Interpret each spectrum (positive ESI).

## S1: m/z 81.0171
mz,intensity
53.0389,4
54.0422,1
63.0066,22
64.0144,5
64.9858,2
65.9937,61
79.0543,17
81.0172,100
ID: Precursor loses H2O to 63.0066. RT = 487 s

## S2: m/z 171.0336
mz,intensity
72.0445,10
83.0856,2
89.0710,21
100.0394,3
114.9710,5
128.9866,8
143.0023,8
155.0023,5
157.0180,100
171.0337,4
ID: Likely calcium adduct ion: CaC7H10NNa+. RT = 484 s

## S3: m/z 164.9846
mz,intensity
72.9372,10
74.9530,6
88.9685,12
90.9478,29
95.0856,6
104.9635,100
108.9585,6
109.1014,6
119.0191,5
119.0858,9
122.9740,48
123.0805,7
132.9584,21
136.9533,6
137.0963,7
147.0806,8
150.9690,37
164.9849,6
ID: Likely iron adduct ion: FeC3H9O4+. RT = 481 s

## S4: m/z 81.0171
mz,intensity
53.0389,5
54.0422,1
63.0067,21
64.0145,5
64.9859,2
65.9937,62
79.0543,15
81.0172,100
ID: Precursor loses H2O to 63.0067. RT = 497 s

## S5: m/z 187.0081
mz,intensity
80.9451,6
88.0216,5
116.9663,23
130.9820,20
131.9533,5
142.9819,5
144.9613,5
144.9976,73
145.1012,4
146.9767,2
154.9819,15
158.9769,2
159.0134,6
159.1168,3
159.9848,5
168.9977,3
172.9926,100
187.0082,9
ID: Precursor loses CH4O to 154.9819, C2H2O to 144.9976. RT = 484 s

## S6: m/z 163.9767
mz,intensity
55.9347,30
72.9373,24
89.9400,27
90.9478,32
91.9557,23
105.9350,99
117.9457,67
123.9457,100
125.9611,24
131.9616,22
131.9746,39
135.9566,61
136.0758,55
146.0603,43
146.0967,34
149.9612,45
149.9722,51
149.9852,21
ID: Likely inorganic or metal-containing ion. RT = 482 s

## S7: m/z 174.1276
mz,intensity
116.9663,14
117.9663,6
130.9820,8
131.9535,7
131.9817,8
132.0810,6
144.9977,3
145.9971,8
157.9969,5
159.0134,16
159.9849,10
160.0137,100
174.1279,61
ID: Tentative composition C12H16N+. The call may need more than this one scan. Much of the strong signal is not assigned to this ion. RT = 489 s

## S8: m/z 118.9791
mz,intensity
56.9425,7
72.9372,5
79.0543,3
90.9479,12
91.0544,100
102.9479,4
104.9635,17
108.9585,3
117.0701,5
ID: Precursor loses C2H4 to 90.9479. RT = 491 s

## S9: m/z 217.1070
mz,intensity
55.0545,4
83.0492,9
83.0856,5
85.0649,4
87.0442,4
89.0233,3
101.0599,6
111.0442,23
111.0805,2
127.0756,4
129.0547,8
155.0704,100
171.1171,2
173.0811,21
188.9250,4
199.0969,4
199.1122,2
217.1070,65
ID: C10H17O5+; most likely C10H16O5 as [M+H]+. No structure assigned. RT = 487 s.
Possible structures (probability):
- 30% Lactone G (AA-DEG), O=C1CCCCC(=O)OCCOCCO1 as [M+H]+
- 14% bis(2-hydroxyethyl) hexanedioate, O=C(CCCCC(=O)OCCO)OCCO as [M+H-H2O]+
- 56% none of these
Assigned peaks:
- 83.0492: C5H7O+ (loss of C5H10O4)
- 83.0856: C6H11+ (loss of C4H6O5)
- 85.0649: C5H9O+ (loss of C5H8O4)
- 101.0599: C5H9O2+ (loss of C5H8O3)
- 111.0442: C6H7O2+ (loss of C4H10O3)
- 129.0547: C6H9O3+ (loss of C4H8O2)
- 155.0704: C8H11O3+ (loss of C2H6O2)
- 173.0811: C8H13O4+ (loss of C2H4O)
- 199.0969: C10H15O4+ (loss of H2O)
- 217.1070: precursor

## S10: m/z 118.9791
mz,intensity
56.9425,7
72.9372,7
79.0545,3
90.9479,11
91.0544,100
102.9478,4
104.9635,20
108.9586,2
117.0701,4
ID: Precursor loses C2H4 to 90.9479. RT = 481 s

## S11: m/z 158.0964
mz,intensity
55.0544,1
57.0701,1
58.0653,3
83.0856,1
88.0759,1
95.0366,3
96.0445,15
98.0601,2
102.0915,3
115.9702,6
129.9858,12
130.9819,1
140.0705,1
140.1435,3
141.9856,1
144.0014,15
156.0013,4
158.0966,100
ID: Tentative composition C11H12N+. The call may need more than this one scan. RT = 479 s

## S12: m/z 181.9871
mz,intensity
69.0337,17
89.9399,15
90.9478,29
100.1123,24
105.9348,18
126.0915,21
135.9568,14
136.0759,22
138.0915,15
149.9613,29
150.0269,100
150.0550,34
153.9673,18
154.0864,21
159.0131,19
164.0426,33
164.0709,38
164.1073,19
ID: Likely iron adduct ion: FeC3H10O5+. A better scan would help confirm this. RT = 489 s

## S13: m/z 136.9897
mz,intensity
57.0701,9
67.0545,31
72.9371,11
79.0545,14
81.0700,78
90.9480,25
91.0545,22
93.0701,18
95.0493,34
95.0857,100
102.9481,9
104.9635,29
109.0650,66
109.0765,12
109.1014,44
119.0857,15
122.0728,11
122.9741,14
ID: Precursor loses CH4O to 104.9635, C2H6O to 90.9480. RT = 489 s

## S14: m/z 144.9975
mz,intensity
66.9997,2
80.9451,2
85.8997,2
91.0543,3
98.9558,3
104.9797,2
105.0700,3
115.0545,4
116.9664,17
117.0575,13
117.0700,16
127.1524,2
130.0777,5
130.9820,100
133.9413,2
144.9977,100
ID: Likely inorganic or metal-containing ion. RT = 497 s

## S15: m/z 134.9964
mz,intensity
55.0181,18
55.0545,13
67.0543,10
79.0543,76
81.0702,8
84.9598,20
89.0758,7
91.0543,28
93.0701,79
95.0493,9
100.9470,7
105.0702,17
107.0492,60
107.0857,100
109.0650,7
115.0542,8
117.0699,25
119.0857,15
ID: Low-mass fragments fit 55.0181 C3H3O+. RT = 487 s

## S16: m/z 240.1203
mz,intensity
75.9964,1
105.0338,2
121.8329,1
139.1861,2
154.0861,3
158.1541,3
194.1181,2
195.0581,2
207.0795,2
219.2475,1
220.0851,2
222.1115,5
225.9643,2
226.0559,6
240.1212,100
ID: Tentative composition C10H19NNaO4+. A better scan would help confirm this. RT = 490 s

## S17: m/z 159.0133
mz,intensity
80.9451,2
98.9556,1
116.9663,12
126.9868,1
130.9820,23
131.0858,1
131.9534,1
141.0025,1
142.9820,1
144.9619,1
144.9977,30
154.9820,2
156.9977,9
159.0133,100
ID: Precursor loses C2H4 to 130.9820, C3H6 to 116.9663. RT = 492 s

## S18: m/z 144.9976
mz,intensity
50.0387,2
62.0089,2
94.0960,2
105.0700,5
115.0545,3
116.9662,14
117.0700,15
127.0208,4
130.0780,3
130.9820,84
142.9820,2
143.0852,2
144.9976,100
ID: Likely inorganic or metal-containing ion. RT = 485 s

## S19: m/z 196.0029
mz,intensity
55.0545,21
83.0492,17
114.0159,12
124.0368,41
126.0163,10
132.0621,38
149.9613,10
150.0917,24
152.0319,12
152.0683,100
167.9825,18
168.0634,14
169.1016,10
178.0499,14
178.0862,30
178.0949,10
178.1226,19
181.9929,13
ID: Likely iron adduct ion: FeC4H12O5+. A better scan would help confirm this. RT = 481 s

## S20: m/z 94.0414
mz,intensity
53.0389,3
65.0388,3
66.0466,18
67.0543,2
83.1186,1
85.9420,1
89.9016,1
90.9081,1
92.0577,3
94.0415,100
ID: Precursor loses CO to 66.0466. Low-mass fragments fit 65.0388 C5H5+, 53.0389 C4H5+. RT = 487 s

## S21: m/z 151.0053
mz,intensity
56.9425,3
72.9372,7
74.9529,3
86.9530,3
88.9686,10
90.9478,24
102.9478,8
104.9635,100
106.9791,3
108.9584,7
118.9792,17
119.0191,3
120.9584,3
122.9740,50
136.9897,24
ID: Likely inorganic or metal-containing ion. RT = 488 s

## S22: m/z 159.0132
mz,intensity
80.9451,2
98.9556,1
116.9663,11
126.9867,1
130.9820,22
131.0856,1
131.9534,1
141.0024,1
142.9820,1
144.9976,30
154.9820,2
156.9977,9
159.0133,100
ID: Precursor loses C2H4 to 130.9820, C3H6 to 116.9663. RT = 481 s

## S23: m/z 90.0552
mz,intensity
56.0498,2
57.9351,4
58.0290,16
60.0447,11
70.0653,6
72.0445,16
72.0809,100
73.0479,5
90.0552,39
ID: C3H8NO2+; most likely C3H7NO2 as [M+H]+. No structure assigned. RT = 497 s

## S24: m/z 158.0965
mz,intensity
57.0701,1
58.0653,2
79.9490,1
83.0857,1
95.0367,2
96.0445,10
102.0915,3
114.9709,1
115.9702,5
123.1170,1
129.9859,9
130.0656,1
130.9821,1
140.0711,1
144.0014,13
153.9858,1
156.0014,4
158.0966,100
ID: Tentative composition C11H12N+. The call may need more than this one scan. RT = 490 s

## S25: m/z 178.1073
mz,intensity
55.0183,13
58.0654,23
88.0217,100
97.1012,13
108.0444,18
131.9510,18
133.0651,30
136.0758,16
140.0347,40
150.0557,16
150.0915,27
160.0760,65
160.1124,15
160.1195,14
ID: Low-mass fragments fit 58.0654 C3H8N+. RT = 489 s

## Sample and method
Acquired on: Q Exactive HF
Sample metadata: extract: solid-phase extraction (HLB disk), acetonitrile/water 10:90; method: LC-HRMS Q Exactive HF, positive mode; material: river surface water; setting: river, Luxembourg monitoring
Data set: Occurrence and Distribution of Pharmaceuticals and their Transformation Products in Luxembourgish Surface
